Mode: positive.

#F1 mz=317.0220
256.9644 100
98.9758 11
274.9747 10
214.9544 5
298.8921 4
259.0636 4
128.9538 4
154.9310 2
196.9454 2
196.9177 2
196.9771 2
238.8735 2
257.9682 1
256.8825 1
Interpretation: Reads as inorganic or metal-containing ion. RT = 1065 s

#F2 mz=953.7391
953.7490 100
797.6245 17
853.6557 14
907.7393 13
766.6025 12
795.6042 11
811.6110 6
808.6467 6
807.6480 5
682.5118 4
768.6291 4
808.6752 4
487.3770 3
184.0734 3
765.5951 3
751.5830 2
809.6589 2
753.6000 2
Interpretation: Mass differences fit CH2O2 to 907.7393. RT = 597 s

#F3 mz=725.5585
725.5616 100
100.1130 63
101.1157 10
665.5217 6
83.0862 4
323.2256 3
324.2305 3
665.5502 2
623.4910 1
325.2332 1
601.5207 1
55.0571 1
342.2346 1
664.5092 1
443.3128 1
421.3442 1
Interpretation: By mass alone: 100.1130 C6H14N+, 83.0862 C6H11+. RT = 533 s

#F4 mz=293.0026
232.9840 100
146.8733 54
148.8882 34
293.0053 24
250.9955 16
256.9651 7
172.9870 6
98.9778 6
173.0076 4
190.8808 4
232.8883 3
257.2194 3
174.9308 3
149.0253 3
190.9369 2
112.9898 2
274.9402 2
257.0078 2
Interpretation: Reads as inorganic or metal-containing ion. RT = 1106 s

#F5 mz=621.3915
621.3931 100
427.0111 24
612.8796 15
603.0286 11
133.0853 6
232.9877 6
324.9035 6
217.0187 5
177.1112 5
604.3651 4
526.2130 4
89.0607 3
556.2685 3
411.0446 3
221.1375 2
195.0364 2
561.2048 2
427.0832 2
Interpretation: Mass differences fit NH3 to 604.3651. By mass alone: 89.0607 C4H9O2+. RT = 968 s

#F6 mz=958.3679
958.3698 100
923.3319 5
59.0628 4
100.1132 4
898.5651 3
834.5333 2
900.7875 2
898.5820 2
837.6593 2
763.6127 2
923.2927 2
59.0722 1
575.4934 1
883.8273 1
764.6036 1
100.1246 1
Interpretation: Mass differences fit H2O + NH3 to 923.3319. By mass alone: 100.1132 C6H14N+. RT = 715 s

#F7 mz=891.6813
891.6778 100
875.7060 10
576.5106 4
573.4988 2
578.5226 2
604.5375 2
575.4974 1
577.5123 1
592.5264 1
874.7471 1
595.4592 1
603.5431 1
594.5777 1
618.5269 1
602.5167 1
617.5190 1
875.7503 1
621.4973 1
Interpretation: Ion formula probably C55H96KO6+. This ion alone may not settle the call. RT = 605 s

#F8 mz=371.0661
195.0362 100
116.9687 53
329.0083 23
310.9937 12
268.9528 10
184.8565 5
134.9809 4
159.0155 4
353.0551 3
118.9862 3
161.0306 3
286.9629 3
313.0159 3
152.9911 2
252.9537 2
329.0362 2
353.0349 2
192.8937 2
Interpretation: Candidate ion formulas, none certain: C16H14F3N2O3S+ 0.64. The first would be C16H13F3N2O3S as [M+H]+. RT = 601 s

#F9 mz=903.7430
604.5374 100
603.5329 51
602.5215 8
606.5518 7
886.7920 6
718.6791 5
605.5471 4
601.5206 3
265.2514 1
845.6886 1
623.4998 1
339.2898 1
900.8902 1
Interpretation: Ion formula probably C57H100NaO6+. RT = 782 s

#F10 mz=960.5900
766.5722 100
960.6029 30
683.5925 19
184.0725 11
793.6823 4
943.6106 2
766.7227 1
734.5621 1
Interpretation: Ion formula probably C51H88NNaO12P+. This ion alone may not settle the call. RT = 405 s

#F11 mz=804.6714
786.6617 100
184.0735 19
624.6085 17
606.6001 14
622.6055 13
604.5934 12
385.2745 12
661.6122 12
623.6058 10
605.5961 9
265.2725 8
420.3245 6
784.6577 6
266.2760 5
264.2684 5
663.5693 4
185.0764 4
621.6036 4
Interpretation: Mass differences fit H2O to 786.6617, C6H12O6 to 624.6085. RT = 469 s

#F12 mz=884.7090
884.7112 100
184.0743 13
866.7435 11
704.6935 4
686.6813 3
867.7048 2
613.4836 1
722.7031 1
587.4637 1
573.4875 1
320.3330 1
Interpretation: Ion formula probably C51H99NO8P+. RT = 540 s.
Annotated peaks: 184.0743 C5H15NO4P+; 320.3330 C22H42N+; 573.4875 C37H65O4+; 686.6813 C46H88NO2+; 704.6935 C46H90NO3+; 722.7031 C46H92NO4+; 867.7048 C51H98NO7P+•; 884.7112 C51H99NO8P+ precursor

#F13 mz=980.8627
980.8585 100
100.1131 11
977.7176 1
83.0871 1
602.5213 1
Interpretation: Ion formula probably C63H114NO6+. RT = 621 s

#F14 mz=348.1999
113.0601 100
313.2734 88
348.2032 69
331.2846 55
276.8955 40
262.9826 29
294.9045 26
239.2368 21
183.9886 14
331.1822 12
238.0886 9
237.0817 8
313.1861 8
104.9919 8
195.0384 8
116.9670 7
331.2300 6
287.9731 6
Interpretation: [M+NH4]+ of C16H26O7; a weak lead is Tetraethylene glycol dimethacrylate, C=C(C)C(=O)OCCOCCOCCOCCOC(=O)C(=C)C or something close to it. Some main peaks are unassigned, so the spectrum may be mixed. RT = 805 s

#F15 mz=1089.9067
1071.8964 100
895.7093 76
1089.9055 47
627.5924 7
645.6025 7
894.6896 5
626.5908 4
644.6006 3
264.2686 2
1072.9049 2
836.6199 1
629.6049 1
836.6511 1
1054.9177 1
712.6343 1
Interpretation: Ion formula probably C66H122NO10+. What was isolated is the M+1 isotope of that ion. RT = 575 s

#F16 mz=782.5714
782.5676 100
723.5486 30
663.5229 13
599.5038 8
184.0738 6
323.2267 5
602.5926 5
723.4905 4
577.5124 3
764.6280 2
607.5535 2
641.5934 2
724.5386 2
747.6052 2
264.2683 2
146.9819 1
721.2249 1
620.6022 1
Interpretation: Ion formula probably C44H81NO8P+. RT = 534 s.
Annotated peaks: 184.0738 C5H15NO4P+; 264.2683 C18H34N+; 323.2267 C22H29NO+•; 599.5038 C39H67O4+; 782.5676 C44H81NO8P+ precursor

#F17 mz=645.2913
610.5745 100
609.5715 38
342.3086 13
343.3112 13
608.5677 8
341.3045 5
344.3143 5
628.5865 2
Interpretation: Ion formula probably C38H42N2NaO6+. Some main peaks are unassigned, so the spectrum may be mixed. RT = 535 s

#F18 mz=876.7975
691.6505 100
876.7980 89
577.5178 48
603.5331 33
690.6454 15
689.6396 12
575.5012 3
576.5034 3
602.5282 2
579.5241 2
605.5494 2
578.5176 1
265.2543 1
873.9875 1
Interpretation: Ion formula probably C55H104NO6+. What was isolated is the M+2 isotope of that ion. RT = 1040 s

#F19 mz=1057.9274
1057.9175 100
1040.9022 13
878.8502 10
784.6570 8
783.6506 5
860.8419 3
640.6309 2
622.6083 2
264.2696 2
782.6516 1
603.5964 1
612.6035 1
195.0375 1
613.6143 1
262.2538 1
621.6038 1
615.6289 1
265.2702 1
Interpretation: Ion formula probably C62H123N2O10+. What was isolated is the M+2 isotope of that ion. RT = 600 s

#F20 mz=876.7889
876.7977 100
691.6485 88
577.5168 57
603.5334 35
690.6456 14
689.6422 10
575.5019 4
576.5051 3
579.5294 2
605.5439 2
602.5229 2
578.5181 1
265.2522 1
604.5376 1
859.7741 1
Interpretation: Ion formula probably C55H104NO6+. What was isolated is the M+2 isotope of that ion. RT = 996 s

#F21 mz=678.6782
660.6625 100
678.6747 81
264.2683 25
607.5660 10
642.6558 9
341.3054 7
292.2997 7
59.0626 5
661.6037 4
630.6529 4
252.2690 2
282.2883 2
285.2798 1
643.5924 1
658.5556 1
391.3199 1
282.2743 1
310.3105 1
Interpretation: A weak lead: Cer 44:1;O2, C44H87NO3, [M+H]+. RT = 530 s.
Annotated peaks: 264.2683 C18H34N+; 292.2997 C20H38N+; 341.3054 C21H41O3+; 630.6529 C43H84NO+; 642.6558 C44H84NO+; 660.6625 C44H86NO2+; 678.6747 C44H88NO3+ precursor

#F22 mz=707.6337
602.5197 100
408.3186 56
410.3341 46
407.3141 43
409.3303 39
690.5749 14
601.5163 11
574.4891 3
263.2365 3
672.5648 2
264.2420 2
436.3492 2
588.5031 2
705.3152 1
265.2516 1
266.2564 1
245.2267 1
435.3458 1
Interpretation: Ion formula probably C43H83N2O5+. This ion alone may not settle the call. RT = 520 s

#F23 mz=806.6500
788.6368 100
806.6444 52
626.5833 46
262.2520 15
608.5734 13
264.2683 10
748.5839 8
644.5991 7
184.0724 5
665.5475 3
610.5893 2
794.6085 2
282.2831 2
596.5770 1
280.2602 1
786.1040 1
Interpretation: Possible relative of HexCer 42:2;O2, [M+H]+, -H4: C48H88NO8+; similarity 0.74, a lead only. RT = 432 s

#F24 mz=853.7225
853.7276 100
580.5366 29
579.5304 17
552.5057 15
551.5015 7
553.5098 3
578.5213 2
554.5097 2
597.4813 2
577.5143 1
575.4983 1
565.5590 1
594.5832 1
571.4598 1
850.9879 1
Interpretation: Composition C53H98NaO6+; not identified further. This ion alone may not settle the call. RT = 676 s

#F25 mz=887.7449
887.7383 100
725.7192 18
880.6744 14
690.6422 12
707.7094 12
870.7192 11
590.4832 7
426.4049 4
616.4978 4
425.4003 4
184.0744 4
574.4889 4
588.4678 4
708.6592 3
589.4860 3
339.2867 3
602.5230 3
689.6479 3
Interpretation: Ion formula probably C55H100NO7+. What was isolated is the M+1 isotope of that ion. RT = 549 s

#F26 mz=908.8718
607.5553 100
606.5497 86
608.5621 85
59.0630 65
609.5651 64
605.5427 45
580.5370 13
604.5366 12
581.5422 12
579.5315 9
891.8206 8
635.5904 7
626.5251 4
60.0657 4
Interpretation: Composition C57H114NO6+; not identified further. RT = 658 s

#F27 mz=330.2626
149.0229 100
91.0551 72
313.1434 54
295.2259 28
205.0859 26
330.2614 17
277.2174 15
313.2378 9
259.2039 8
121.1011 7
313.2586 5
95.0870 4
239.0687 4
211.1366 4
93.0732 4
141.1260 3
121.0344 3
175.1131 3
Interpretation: Composition C18H36NO4+; not identified further. RT = 1107 s

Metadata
Sample origin: Mus musculus
Run details: method: QTOF positive mode; material: sciatic nerve; time: 36 weeks of age; treatment: high-fat diet (54% kcal lard); genotype: wild type; strain: BTBR
Project: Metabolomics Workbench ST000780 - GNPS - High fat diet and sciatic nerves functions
